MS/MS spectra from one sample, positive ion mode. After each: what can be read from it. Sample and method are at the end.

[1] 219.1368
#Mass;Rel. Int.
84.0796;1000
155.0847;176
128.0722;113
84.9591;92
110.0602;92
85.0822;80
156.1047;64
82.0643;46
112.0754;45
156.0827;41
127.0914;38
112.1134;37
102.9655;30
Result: C9H19N2O4+; most likely C9H18N2O4 as [M+H]+. No structure assigned. A better scan would help confirm this. (p = 0.72). RT = 87 s.
Peak assignments: 156.1047 C8H14NO2+ loss of CH5NO2 | 128.0722 C6H10NO2+ loss of C3H9NO2 | 112.0754 C6H10NO+ loss of C3H9NO3 | 110.0602 C6H8NO+ loss of C3H11NO3 | 84.0796 C5H10N+ loss of C4H9NO4 | 82.0643 C5H8N+ loss of C4H11NO4

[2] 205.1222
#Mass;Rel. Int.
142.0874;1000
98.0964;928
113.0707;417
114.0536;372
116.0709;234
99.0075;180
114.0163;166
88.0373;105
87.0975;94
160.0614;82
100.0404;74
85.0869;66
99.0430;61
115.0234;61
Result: Fragments with one fitting formula: 98.0964 C6H12N+. No confident formula. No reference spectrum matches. RT = 87 s

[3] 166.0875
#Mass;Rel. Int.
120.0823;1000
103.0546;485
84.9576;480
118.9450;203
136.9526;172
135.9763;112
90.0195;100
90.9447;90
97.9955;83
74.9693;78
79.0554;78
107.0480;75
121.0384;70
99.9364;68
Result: C9H12NO2+; most likely C9H11NO2 as [M+H]+. No structure assigned. (p = 0.89). RT = 96 s.
Peak assignments: 120.0823 C8H10N+ loss of CH2O2 | 103.0546 C8H7+ loss of CH5NO2 | 79.0554 C6H7+ loss of C3H5NO2
Possible structures for C9H11NO2 [M+H]+ (probability): Phenylalanine, NC(Cc1ccccc1)C(=O)O (18%) | other (82%)

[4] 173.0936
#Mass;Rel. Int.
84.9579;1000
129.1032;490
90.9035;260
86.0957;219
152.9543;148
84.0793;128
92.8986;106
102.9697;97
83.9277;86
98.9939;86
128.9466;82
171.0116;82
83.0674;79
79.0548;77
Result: Losses from the precursor: CO2 to 129.1032. No confident formula. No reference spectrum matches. RT = 113 s

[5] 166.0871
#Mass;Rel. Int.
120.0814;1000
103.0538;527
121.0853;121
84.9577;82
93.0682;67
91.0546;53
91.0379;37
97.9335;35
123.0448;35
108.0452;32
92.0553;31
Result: Losses from the precursor: CH2O2 to 120.0814. Formula candidates: C9H12NO2+ (score 0.58, explains 47%). If right, neutral C9H11NO2, [M+H]+. Assuming C9H12NO2+: fragment formulas: 120.0814 C8H10N+, 103.0538 C8H7+, 91.0546 C7H7+. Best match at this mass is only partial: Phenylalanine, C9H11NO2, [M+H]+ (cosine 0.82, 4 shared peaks). RT = 116 s

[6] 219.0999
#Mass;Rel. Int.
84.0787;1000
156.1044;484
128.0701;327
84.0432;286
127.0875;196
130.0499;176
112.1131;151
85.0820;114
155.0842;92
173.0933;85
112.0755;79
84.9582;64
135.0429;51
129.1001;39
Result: Best ion formula, uncertain: C8H15N2O5+. A better scan would help confirm this. RT = 140 s

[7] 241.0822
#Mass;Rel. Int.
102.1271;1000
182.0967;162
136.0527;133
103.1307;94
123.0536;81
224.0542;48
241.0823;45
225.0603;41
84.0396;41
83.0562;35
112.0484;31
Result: Best ion formula, uncertain: C8H14N2NaO5+. Another ion of the same compound would help confirm this. Some main peaks are unassigned, so the spectrum may be mixed. RT = 143 s

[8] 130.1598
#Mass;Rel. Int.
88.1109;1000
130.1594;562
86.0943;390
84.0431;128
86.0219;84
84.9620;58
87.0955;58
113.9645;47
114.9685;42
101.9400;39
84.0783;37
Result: Ion formula C8H20N+; adduct and structure open. Class: Organonitrogen compounds. A better scan would help confirm this. (p = 0.93). RT = 144 s.
Peak assignments: 130.1594 C8H20N+ precursor | 88.1109 C5H14N+ loss of C3H6

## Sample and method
Mass spectrometer: maXis
Sample metadata: run type: standard; material: synthetic conjugated bile acid mixture (bile acids CA, CDCA, DCA, HDCA, UDCA, muricholic acids with amino acids); method: maXis Q-ToF LC-MS/MS
Project: Synthetic Conjugated Bile Acid Mixtures qtof
Tags: bile acids, synthesis, standards
Accession: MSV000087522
